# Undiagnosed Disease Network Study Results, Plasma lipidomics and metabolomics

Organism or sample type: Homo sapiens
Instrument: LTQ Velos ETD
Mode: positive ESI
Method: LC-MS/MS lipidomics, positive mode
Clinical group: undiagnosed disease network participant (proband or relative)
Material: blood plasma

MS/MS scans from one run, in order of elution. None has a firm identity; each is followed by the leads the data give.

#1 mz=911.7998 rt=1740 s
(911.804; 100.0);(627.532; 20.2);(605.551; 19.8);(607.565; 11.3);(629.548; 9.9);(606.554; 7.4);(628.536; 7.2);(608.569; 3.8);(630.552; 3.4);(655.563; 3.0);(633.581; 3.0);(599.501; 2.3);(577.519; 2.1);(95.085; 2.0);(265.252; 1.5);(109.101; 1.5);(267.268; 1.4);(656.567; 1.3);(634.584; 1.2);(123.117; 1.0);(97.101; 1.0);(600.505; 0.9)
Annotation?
Ion C57H108NaO6+, likely [M+Na]+ of C57H108O6; structure open.
Peak formulas, by exact mass: 95.085 C7H11+; 97.101 C7H13+; 109.101 C8H13+; 123.117 C9H15+; 265.252 C18H33O+; 267.268 C18H35O+; 577.519 C37H69O4+; 599.501 C37H68NaO4+; 605.551 C39H73O4+; 607.565 C39H75O4+; 627.532 C39H72NaO4+; 633.581 C41H77O4+; 655.563 C41H76NaO4+; 911.804 C57H108NaO6+ precursor

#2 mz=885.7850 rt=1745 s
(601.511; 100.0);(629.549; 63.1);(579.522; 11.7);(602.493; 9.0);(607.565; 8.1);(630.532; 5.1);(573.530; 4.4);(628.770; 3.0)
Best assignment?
Composition C55H106NaO6+; not identified further. This scan alone may not settle the call.

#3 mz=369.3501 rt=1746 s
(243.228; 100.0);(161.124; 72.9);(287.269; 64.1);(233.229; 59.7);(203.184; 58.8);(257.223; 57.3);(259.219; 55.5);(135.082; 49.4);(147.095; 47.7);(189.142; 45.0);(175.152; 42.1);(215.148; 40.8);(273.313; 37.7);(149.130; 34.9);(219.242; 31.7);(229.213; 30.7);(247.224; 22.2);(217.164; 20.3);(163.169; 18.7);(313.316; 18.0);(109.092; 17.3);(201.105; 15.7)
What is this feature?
Tentative composition C27H45+. This scan alone may not settle the call. Some main peaks are unassigned, so the spectrum may be mixed.

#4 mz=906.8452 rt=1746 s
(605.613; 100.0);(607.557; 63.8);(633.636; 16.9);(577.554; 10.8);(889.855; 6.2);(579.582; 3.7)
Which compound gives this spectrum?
Tentative composition C57H112NO6+.

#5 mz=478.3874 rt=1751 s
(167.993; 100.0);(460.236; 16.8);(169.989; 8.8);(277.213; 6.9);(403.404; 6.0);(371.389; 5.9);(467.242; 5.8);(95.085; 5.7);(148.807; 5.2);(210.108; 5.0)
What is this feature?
Tentative composition C29H52NO4+. This scan alone may not settle the call. Some main peaks are unassigned, so the spectrum may be mixed.

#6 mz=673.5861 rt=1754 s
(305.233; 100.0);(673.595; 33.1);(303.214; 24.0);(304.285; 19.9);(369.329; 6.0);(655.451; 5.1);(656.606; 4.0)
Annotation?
Composition C45H78NaO2+; not identified further. This scan alone may not settle the call. Some main peaks are unassigned, so the spectrum may be mixed.

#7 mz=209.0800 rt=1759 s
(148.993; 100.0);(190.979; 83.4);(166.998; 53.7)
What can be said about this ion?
Composition C11H13O4+; not identified further. This scan alone may not settle the call. Some main peaks are unassigned, so the spectrum may be mixed.

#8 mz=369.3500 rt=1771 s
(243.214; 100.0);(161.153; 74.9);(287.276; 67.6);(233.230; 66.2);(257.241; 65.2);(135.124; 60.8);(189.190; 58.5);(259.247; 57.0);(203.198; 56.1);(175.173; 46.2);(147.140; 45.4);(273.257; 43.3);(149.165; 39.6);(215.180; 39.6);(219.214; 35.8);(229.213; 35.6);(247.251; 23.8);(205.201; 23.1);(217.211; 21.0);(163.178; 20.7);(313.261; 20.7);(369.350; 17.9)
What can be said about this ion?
Tentative composition C27H45+. This scan alone may not settle the call. Some main peaks are unassigned, so the spectrum may be mixed.
